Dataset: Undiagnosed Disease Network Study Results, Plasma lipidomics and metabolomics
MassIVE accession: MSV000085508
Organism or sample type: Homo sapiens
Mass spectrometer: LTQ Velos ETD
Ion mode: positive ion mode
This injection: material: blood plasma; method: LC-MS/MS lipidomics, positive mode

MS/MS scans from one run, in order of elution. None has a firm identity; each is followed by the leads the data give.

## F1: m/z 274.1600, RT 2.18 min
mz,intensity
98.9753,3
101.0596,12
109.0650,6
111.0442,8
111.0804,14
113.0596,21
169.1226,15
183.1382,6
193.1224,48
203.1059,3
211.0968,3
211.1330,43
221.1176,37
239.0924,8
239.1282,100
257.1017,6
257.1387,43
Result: Fragments with one fitting formula: 169.1226 C10H17O2+, 113.0596 C6H9O2+, 111.0804 C7H11O+, 111.0442 C6H7O2+, 109.0650 C7H9O+, 101.0596 C5H9O2+. Formula: undetermined. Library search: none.

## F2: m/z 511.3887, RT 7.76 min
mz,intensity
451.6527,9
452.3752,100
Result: Formula candidates: C32H51N2O3+ (score 0.17, explains 53%). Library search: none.

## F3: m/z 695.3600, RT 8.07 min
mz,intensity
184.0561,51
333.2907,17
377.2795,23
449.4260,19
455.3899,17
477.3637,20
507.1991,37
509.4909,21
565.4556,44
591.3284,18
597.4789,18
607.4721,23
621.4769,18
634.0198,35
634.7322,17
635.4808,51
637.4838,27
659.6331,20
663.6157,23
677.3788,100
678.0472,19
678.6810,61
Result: Tentative composition C35H57N2O8P2+. Another ion of the same compound would help confirm this. Much of the strong signal is not assigned to this ion.

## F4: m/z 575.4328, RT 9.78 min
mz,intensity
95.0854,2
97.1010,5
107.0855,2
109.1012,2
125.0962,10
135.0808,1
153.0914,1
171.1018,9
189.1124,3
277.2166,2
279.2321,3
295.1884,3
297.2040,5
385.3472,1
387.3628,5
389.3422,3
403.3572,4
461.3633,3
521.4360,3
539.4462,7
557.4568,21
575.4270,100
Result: Fragments with one fitting formula: 171.1018 C9H15O3+, 153.0914 C9H13O2+, 125.0962 C8H13O+, 109.1012 C8H13+, 107.0855 C8H11+, 97.1010 C7H13+, 95.0854 C7H11+. Formula: undetermined. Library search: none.

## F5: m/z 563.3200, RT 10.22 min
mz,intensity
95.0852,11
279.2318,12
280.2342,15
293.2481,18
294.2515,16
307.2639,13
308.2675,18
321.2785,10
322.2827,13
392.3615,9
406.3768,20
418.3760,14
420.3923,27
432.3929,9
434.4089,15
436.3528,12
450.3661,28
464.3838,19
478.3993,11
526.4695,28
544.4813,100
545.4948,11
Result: Fragments with one fitting formula: 95.0852 C7H11+. Formula: undetermined. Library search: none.

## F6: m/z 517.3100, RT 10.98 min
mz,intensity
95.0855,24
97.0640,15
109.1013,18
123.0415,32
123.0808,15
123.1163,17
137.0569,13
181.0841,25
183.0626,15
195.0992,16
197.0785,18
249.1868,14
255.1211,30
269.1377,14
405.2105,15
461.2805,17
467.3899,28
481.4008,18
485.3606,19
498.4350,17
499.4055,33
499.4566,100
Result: Fragments with one fitting formula: 123.1163 C9H15+, 123.0808 C8H11O+, 109.1013 C8H13+, 95.0855 C7H11+. Formula: undetermined. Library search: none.

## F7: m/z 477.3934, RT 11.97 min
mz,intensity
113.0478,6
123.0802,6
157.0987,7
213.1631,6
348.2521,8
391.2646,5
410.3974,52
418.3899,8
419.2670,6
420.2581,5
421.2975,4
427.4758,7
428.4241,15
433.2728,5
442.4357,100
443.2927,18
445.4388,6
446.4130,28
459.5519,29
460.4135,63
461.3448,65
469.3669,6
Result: Tentative composition C30H53O4+. Much of the strong signal is not assigned to this ion.

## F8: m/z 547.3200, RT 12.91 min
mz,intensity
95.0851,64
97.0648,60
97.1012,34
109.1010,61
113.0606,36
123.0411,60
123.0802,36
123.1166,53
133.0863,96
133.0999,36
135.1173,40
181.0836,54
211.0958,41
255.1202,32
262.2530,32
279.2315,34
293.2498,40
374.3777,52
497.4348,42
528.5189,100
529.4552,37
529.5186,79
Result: Fragments with one fitting formula: 135.1173 C10H15+, 133.0863 C6H13O3+, 123.1166 C9H15+, 109.1010 C8H13+, 97.1012 C7H13+, 97.0648 C6H9O+, 95.0851 C7H11+. Commonly read as 133.0863 (polyethylene glycol unit), though other structures fit. Formula: undetermined. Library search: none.

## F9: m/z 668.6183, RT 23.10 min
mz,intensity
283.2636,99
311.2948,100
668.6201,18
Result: Tentative composition C41H82NO5+.
Peak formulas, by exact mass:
283.2636 C18H35O2+
311.2948 C20H39O2+
668.6201 C41H82NO5+ precursor

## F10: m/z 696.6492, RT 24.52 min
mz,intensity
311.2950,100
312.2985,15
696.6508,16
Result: Tentative composition C43H86NO5+.
Peak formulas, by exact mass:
311.2950 C20H39O2+
696.6508 C43H86NO5+ precursor
Ranked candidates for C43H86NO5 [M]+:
2-hydroxyethyl-methyl-bis(2-octadecanoyloxyethyl)azanium, CCCCCCCCCCCCCCCCCC(=O)OCC[N+](C)(CCO)CCOC(=O)CCCCCCCCCCCCCCCCC: 48%
something else: 52%
